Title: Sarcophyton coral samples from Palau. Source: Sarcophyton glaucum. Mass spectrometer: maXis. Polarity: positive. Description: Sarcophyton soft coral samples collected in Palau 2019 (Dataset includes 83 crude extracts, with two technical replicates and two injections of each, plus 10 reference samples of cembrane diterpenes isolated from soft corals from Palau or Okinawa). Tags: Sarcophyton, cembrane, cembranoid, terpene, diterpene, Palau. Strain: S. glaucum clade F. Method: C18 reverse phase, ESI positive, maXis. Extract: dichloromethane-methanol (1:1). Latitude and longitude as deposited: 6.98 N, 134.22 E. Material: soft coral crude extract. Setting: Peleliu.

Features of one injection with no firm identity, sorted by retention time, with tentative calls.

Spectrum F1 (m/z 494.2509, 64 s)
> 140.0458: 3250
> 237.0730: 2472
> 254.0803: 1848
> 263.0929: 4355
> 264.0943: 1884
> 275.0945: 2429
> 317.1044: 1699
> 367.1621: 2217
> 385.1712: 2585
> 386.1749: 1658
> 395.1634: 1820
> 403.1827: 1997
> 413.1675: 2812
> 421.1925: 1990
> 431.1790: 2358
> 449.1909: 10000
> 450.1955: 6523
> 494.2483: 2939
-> Mass differences fit C2H7N to 449.1909. By mass alone: 140.0458 C5H6N3O2+.

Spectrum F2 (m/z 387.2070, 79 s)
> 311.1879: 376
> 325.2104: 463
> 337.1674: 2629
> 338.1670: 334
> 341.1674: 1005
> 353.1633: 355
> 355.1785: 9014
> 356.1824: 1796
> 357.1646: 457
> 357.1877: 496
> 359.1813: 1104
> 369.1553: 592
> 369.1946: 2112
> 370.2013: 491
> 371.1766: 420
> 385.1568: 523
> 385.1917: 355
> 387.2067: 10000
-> Mass differences fit H2O to 369.1946. Tentative formulas, best first: C16H37O6P2+ 0.15.

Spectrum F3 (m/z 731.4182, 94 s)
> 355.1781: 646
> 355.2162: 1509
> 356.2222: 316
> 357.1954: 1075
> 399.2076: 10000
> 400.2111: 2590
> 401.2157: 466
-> Tentative formulas, best first: C32H63N2O16+ 0.12.

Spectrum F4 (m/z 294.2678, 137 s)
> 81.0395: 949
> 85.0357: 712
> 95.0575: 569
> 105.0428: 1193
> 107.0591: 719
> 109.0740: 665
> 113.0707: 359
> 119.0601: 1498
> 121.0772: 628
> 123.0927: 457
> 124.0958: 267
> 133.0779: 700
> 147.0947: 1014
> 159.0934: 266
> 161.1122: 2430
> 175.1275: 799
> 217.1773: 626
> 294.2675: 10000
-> Unknown.

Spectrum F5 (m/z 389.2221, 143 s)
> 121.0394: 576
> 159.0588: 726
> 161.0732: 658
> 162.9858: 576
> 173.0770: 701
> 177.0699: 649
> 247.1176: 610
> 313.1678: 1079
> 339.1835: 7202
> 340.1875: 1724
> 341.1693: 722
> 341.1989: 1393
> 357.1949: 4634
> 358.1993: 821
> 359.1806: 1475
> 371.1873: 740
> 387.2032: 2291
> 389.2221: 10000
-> Mass differences fit CH4O to 357.1949.

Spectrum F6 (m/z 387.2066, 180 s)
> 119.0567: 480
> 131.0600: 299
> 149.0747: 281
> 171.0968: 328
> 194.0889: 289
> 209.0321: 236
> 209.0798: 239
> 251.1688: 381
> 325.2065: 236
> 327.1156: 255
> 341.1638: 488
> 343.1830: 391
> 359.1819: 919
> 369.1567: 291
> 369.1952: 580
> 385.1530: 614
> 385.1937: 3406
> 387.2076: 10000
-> Mass differences fit H2O to 369.1952, C2H6O to 341.1638. By mass alone: 131.0600 C8H7N2+.

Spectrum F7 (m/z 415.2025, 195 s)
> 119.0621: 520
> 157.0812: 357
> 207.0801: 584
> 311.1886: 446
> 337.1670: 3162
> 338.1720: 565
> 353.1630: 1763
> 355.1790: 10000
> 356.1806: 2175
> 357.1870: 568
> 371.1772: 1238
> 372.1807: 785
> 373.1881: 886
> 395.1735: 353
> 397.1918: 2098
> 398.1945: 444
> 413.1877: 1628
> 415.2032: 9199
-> Mass differences fit H2O to 397.1918. Tentative formulas, best first: C23H28FN2O4+ 0.89. If right, neutral C23H27FN2O4, [M+H]+. Assuming C23H28FN2O4+: fragment formulas: 397.1918 C23H26FN2O3+, 371.1772 C21H24FN2O3+, 357.1870 C22H26FO3+, 207.0801 C15H11O+, 119.0621 C4H8FN2O+.

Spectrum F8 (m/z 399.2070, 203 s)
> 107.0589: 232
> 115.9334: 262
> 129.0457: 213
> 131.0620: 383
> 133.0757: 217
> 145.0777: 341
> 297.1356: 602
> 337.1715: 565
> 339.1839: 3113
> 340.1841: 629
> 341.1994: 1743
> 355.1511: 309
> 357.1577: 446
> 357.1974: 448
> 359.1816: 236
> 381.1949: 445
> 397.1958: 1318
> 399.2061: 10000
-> Mass differences fit H2O to 381.1949.

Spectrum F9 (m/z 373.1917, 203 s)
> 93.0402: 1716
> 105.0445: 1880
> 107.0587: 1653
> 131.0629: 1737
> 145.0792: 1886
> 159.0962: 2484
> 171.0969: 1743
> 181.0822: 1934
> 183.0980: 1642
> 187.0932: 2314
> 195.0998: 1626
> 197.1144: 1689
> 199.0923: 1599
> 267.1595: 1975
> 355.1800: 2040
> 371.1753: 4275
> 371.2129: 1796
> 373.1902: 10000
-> Mass differences fit H2O to 355.1800. By mass alone: 105.0445 C6H5N2+.

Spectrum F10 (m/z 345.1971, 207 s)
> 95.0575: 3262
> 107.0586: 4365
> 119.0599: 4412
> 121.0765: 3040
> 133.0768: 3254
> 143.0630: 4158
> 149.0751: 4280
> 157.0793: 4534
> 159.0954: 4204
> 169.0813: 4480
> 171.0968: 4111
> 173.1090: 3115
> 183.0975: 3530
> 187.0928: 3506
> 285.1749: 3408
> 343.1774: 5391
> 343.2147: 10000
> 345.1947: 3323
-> Mass differences fit C2H4O2 to 285.1749. By mass alone: 121.0765 C7H9N2+, 119.0599 C7H7N2+.

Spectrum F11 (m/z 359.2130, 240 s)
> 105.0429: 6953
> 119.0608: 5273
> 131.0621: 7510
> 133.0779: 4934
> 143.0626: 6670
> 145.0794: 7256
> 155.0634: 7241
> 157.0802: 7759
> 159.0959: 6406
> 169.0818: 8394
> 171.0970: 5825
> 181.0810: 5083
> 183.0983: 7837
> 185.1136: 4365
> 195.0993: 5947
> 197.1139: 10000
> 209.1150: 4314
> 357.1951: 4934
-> By mass alone: 119.0608 C7H7N2+.

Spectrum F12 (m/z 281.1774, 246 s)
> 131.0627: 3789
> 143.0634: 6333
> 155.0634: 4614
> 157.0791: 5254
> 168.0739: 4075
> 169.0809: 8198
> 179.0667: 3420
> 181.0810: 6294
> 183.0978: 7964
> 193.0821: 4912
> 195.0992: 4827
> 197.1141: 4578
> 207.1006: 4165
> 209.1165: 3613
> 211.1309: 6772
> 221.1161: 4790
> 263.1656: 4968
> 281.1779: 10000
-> Mass differences fit H2O to 263.1656.

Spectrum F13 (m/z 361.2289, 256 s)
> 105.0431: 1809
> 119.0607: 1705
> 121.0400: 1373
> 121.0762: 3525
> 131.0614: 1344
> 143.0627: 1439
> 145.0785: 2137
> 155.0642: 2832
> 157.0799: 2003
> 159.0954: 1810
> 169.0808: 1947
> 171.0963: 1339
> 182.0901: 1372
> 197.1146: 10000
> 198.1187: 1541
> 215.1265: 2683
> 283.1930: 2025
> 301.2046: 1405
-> By mass alone: 121.0762 C7H9N2+, 119.0607 C7H7N2+.

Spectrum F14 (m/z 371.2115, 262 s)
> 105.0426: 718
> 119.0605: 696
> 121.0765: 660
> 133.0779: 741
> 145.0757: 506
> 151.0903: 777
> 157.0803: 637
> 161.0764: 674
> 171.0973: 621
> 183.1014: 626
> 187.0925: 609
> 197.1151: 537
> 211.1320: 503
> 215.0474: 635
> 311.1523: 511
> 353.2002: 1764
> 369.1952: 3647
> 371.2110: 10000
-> Mass differences fit H2O to 353.2002. By mass alone: 121.0765 C7H9N2+, 119.0605 C7H7N2+. Tentative formulas, best first: C17H31N4O3S+ 0.09.

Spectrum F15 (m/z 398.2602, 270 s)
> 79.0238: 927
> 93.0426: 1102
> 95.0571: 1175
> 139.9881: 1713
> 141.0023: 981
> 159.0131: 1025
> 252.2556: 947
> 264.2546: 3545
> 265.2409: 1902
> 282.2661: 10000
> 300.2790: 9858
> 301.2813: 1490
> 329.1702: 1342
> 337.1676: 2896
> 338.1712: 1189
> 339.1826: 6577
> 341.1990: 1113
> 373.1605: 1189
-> Unknown.

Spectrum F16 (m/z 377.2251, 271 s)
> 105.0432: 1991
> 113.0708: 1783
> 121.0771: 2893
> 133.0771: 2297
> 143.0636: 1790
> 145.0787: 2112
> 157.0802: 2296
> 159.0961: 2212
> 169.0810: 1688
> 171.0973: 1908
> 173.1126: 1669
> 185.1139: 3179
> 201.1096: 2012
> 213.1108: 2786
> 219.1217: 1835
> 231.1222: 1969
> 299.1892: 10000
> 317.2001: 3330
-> By mass alone: 113.0708 C5H9N2O+.

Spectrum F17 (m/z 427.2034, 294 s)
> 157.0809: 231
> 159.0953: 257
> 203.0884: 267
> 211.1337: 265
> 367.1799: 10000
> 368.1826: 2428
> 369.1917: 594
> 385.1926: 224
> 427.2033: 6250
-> Tentative composition C24H28FN2O4+. A better scan would help confirm this.

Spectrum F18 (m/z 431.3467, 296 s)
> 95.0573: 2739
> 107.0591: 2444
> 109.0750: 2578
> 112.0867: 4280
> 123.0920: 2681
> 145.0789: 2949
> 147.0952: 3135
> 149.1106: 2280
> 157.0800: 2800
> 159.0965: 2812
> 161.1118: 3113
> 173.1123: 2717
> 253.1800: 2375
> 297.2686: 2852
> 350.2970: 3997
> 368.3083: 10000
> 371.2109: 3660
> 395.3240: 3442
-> Mass differences fit 2 H2O to 395.3240. By mass alone: 123.0920 C7H11N2+, 112.0867 C5H10N3+.

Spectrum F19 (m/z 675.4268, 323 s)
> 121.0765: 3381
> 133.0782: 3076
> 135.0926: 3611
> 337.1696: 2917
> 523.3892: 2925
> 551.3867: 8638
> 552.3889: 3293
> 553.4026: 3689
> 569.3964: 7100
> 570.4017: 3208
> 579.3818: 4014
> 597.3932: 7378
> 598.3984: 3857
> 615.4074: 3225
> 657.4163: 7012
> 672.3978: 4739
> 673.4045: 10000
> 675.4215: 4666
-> Mass differences fit H2O to 657.4163. By mass alone: 121.0765 C7H9N2+.

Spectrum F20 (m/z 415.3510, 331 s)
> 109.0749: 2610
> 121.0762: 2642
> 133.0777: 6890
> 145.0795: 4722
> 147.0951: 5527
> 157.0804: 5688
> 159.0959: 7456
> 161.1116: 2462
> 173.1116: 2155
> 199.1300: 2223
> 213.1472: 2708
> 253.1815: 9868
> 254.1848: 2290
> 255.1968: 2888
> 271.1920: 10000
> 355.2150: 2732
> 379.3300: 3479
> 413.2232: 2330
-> Mass differences fit 2 H2O to 379.3300. By mass alone: 121.0762 C7H9N2+.

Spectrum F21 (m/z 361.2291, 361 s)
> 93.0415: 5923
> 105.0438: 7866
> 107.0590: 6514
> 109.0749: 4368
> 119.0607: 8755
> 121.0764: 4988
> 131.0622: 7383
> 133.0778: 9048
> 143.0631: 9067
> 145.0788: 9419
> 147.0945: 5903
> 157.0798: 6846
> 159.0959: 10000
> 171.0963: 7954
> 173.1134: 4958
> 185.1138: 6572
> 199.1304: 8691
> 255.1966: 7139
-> By mass alone: 121.0764 C7H9N2+, 119.0607 C7H7N2+.

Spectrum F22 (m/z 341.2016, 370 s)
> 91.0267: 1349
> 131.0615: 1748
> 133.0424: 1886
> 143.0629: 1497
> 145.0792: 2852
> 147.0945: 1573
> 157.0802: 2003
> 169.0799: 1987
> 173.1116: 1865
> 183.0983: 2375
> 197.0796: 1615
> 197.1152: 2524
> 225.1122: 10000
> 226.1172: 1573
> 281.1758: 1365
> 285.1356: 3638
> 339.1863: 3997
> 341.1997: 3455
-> Unknown.

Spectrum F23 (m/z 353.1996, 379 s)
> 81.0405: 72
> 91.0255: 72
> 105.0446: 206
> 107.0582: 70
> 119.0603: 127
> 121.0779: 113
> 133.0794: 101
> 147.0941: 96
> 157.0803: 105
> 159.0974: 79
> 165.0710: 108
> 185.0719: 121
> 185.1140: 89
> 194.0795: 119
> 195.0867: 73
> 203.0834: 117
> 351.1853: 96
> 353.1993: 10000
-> By mass alone: 119.0603 C7H7N2+, 105.0446 C6H5N2+.

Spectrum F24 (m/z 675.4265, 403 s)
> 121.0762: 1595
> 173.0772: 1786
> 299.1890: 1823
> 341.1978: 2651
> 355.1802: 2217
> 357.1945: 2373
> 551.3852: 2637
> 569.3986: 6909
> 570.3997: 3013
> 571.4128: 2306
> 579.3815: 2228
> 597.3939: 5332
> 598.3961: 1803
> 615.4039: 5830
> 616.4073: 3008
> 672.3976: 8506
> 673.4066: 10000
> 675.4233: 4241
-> Tentative composition C42H59O7+.

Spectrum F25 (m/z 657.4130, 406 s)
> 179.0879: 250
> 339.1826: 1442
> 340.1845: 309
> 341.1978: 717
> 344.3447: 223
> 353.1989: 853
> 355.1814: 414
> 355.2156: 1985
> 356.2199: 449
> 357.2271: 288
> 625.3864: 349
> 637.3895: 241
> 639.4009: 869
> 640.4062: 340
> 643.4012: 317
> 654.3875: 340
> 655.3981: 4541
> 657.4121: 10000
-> Mass differences fit H2O to 639.4009.
